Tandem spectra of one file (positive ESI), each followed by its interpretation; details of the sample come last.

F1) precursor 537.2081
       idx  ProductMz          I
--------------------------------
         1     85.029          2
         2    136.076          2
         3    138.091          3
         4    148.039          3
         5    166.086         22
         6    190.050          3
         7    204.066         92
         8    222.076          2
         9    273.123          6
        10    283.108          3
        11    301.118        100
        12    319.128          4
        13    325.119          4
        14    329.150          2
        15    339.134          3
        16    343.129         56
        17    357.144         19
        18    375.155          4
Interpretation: Neutral losses: C6H12O6 to 357.144. Fragments: 357.144 C19H21N2O5+, 343.129 C18H19N2O5+, 301.118 C16H17N2O4+, 273.123 C15H17N2O3+, 204.066 C11H10NO3+, 166.086 C9H12NO2+. Ion C25H33N2O11+, likely [M+H]+ of C25H32N2O11; structure open. (p = 0.70). RT 4.1 min.

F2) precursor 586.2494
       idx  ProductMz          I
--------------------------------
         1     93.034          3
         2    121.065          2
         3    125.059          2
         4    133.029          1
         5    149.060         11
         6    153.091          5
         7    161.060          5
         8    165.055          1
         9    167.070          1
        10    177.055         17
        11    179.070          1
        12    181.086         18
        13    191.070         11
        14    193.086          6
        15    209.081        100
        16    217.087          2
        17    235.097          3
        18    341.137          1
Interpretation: Fragments: 209.081 C11H13O4+, 181.086 C10H13O3+. [M+NH4]+ of C27H36O13; a weak lead is Citrusin B, COc1cc(C(O)C(CO)Oc2c(OC)cc(C=CCO)cc2OC)ccc1OC1OC(CO)C(O)C(O)C1O or something close to it. (p = 0.52). RT 4.2 min.
Chance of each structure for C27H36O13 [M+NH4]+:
- Citrusin B, COc1cc(C(O)C(CO)Oc2c(OC)cc(C=CCO)cc2OC)ccc1OC1OC(CO)C(O)C(O)C1O 0.30
- Guaiacylglycerol beta-sinapyl ether 7-O-glucoside, COc1cc(C(OC2OC(CO)C(O)C(O)C2O)C(CO)Oc2c(OC)cc(C=CCO)cc2OC)ccc1O 0.11
- COc1cc(C(O)C(CO)Oc2c(OC)cc(C=CCOC3OC(CO)C(O)C(O)C3O)cc2OC)ccc1O 0.03
- something else 0.56

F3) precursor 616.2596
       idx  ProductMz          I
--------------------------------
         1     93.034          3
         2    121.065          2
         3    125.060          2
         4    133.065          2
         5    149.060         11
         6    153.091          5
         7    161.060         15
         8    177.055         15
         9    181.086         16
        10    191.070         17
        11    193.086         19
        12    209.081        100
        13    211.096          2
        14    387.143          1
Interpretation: Fragment formulas: 209.081 C11H13O4+, 193.086 C11H13O3+, 191.070 C11H11O3+, 181.086 C10H13O3+. [M+NH4]+ of C28H38O14; a weak lead is COc1cc(C=CCO)cc(OC)c1OC(CO)C(O)c1cc(OC)c(OC2OC(CO)C(O)C(O)C2O)c(OC)c1 or something close to it. Likely class: Lignan glycosides. (p = 0.52). RT 4.2 min.
Chance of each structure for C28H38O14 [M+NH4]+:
- COc1cc(C=CCO)cc(OC)c1OC(CO)C(O)c1cc(OC)c(OC2OC(CO)C(O)C(O)C2O)c(OC)c1 0.11
- COc1cc(C(O)C(COC2OC(CO)C(O)C(O)C2O)Oc2c(OC)cc(C=CCO)cc2OC)cc(OC)c1O 0.09
- COc1cc(C(O)C(CO)Oc2c(OC)cc(C=CCOC3OC(CO)C(O)C(O)C3O)cc2OC)cc(OC)c1O 0.04
- COc1cc(C(O)C(COC2C(O)OC(CO)C(O)C2O)Oc2c(OC)cc(C=CCO)cc2OC)cc(OC)c1O 0.03
- something else 0.73

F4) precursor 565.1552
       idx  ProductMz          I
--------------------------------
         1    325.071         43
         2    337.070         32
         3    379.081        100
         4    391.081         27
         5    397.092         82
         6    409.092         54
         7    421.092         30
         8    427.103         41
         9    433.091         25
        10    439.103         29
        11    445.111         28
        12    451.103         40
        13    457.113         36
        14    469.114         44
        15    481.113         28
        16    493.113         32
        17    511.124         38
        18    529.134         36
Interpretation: Neutral losses: 2 H2O to 529.134, 3 H2O to 511.124. Fragment formulas: 469.114 C24H21O10+, 397.092 C21H17O8+. The ion is C26H29O14+. Likely class: Flavonoids. (p = 1.00). RT 4.1 min.

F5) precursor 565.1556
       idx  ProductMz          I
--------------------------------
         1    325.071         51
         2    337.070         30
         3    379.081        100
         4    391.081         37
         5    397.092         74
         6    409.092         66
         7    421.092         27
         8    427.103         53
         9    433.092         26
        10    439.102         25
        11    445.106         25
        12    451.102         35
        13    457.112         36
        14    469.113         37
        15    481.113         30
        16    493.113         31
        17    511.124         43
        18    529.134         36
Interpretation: Neutral losses: 2 H2O to 529.134, 3 H2O to 511.124. Peaks explained: 427.103 C22H19O9+, 397.092 C21H17O8+. The ion is C26H29O14+. (p = 1.00). RT 4.1 min.

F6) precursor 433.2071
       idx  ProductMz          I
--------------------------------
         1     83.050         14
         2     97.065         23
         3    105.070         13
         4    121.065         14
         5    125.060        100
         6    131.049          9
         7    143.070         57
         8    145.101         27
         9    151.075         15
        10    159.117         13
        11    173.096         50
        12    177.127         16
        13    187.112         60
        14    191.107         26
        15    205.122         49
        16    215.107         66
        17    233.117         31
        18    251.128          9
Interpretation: Assigned ions: 215.107 C14H15O2+, 125.060 C7H9O2+. Ion C20H33O10+, likely [M+H]+ of C20H32O10; structure open. (p = 0.82). RT 4.2 min.

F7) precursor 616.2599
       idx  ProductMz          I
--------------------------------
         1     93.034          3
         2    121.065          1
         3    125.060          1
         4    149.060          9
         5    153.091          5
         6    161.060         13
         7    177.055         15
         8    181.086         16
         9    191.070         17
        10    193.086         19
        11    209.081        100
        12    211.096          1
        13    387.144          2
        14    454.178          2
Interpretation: [M+NH4]+ of C28H38O14; a weak lead is COc1cc(C=CCO)cc(OC)c1OC(CO)C(O)c1cc(OC)c(OC2OC(CO)C(O)C(O)C2O)c(OC)c1 or something close to it. (p = 0.52). RT 4.2 min.
Chance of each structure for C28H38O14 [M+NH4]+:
- COc1cc(C=CCO)cc(OC)c1OC(CO)C(O)c1cc(OC)c(OC2OC(CO)C(O)C(O)C2O)c(OC)c1 0.11
- COc1cc(C(O)C(COC2OC(CO)C(O)C(O)C2O)Oc2c(OC)cc(C=CCO)cc2OC)cc(OC)c1O 0.09
- COc1cc(C(O)C(CO)Oc2c(OC)cc(C=CCOC3OC(CO)C(O)C(O)C3O)cc2OC)cc(OC)c1O 0.04
- COc1cc(C(O)C(COC2C(O)OC(CO)C(O)C2O)Oc2c(OC)cc(C=CCO)cc2OC)cc(OC)c1O 0.03
- something else 0.73

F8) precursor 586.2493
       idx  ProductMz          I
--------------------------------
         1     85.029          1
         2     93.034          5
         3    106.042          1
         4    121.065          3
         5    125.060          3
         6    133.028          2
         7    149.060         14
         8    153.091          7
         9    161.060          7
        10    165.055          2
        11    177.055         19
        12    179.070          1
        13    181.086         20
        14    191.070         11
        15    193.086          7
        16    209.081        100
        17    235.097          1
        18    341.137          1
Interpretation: Fragment formulas: 209.081 C11H13O4+, 181.086 C10H13O3+, 177.055 C10H9O3+. [M+NH4]+ of C27H36O13; a weak lead is Citrusin B, COc1cc(C(O)C(CO)Oc2c(OC)cc(C=CCO)cc2OC)ccc1OC1OC(CO)C(O)C(O)C1O or something close to it. (p = 0.52). RT 4.1 min.
Chance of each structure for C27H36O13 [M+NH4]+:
- Citrusin B, COc1cc(C(O)C(CO)Oc2c(OC)cc(C=CCO)cc2OC)ccc1OC1OC(CO)C(O)C(O)C1O 0.30
- Guaiacylglycerol beta-sinapyl ether 7-O-glucoside, COc1cc(C(OC2OC(CO)C(O)C(O)C2O)C(CO)Oc2c(OC)cc(C=CCO)cc2OC)ccc1O 0.11
- COc1cc(C(O)C(CO)Oc2c(OC)cc(C=CCOC3OC(CO)C(O)C(O)C3O)cc2OC)ccc1O 0.03
- something else 0.56

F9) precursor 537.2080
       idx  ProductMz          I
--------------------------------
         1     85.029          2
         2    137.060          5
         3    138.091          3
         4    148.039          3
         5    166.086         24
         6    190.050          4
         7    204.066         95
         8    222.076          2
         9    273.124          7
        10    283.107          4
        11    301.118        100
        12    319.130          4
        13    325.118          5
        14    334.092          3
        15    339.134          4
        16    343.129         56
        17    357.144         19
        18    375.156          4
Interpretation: Neutral losses: C6H12O6 to 357.144. Fragments: 343.129 C18H19N2O5+, 301.118 C16H17N2O4+, 204.066 C11H10NO3+, 166.086 C9H12NO2+. Ion formula probably C25H33N2O11+. (p = 0.70). RT 4.2 min.

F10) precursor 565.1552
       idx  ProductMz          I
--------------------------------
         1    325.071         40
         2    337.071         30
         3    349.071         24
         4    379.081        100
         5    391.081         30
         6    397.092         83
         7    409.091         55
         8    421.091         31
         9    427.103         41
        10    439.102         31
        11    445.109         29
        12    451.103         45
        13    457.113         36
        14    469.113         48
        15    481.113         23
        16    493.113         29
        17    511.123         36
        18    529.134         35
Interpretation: Neutral losses: 2 H2O to 529.134, 3 H2O to 511.123. Fragment formulas: 511.123 C26H23O11+, 469.113 C24H21O10+, 451.103 C24H19O9+, 427.103 C22H19O9+, 397.092 C21H17O8+, 325.071 C18H13O6+. The ion is C26H29O14+. (p = 1.00). RT 4.1 min.

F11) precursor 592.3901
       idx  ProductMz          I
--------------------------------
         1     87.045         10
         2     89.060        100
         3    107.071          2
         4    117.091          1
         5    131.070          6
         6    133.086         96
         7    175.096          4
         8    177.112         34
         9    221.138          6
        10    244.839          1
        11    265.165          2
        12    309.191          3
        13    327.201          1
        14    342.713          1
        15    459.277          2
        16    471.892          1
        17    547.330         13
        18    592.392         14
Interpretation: Main product ions: 177.112 C8H17O4+, 133.086 C6H13O3+, 89.060 C4H9O2+. Ion C26H58NO13+, likely [M+NH4]+ of C26H54O13; structure open. (p = 0.77). RT 4.2 min.
Chance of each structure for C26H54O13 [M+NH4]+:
- CCOCCOCCOCCOCCOCCOCCOCCOCCOCCOCCOCCOCCO 0.43
- OCCOCCOCCOCCOCCOCCCCOCCOCCOCCOCCOCCOCCO 0.05
- something else 0.52

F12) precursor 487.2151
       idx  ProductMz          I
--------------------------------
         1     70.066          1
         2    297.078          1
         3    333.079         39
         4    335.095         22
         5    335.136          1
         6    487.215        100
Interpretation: Main product ions: 335.095 C11H20NaO10+, 333.079 C11H18NaO10+. Ion C21H36NaO11+, likely [M+Na]+ of C21H36O11; structure open. Likely class: Fatty Acyls. (p = 0.79). RT 4.2 min.
Chance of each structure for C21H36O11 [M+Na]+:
- C=CC(C)(CCC=C(C)CO)OC1OC(COC2OCC(O)C(O)C2O)C(O)C(O)C1O 0.27
- C=CC(C)(CCC=C(C)CO)OC1OC(COC2OCC(O)(CO)C2O)C(O)C(O)C1O 0.06
- something else 0.67

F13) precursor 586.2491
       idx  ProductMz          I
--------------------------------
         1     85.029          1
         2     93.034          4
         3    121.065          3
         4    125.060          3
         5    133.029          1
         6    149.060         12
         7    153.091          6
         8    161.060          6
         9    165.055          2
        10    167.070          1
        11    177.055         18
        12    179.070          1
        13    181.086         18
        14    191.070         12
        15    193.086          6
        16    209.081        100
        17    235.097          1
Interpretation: Fragment formulas: 209.081 C11H13O4+, 181.086 C10H13O3+, 177.055 C10H9O3+, 149.060 C9H9O2+. [M+NH4]+ of C27H36O13; a weak lead is Citrusin B, COc1cc(C(O)C(CO)Oc2c(OC)cc(C=CCO)cc2OC)ccc1OC1OC(CO)C(O)C(O)C1O or something close to it. (p = 0.52). RT 4.1 min.
Chance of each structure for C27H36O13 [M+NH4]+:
- Citrusin B, COc1cc(C(O)C(CO)Oc2c(OC)cc(C=CCO)cc2OC)ccc1OC1OC(CO)C(O)C(O)C1O 0.30
- Guaiacylglycerol beta-sinapyl ether 7-O-glucoside, COc1cc(C(OC2OC(CO)C(O)C(O)C2O)C(CO)Oc2c(OC)cc(C=CCO)cc2OC)ccc1O 0.11
- COc1cc(C(O)C(CO)Oc2c(OC)cc(C=CCOC3OC(CO)C(O)C(O)C3O)cc2OC)ccc1O 0.03
- something else 0.56

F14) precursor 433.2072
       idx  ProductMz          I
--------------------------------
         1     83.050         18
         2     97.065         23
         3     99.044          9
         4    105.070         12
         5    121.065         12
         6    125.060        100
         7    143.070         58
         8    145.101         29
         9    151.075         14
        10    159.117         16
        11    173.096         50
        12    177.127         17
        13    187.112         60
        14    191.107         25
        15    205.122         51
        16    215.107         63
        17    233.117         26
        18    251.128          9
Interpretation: Peaks explained: 215.107 C14H15O2+, 125.060 C7H9O2+. Ion C20H33O10+, likely [M+H]+ of C20H32O10; structure open. (p = 0.82). RT 4.2 min.

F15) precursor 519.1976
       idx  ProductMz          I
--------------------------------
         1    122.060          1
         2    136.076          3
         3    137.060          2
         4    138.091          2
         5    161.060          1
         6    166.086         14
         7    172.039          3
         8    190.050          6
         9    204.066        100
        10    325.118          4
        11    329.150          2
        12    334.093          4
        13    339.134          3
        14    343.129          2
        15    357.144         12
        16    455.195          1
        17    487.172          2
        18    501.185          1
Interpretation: Neutral losses: C6H10O5 to 357.144. Ion formula probably C25H31N2O10+. This ion alone may not settle the call. (p = 0.69). RT 4.2 min.

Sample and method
Sample origin: Kerria japonica
Instrument: Orbitrap Fusion
Preparation in this study: Methanolic extracts of plant tissue analysed on an Orbitrap Fusion mass spectrometer.
Method: Orbitrap Fusion
Extract: methanol
Material: leaf
Study: Moroidin producing plant extracts
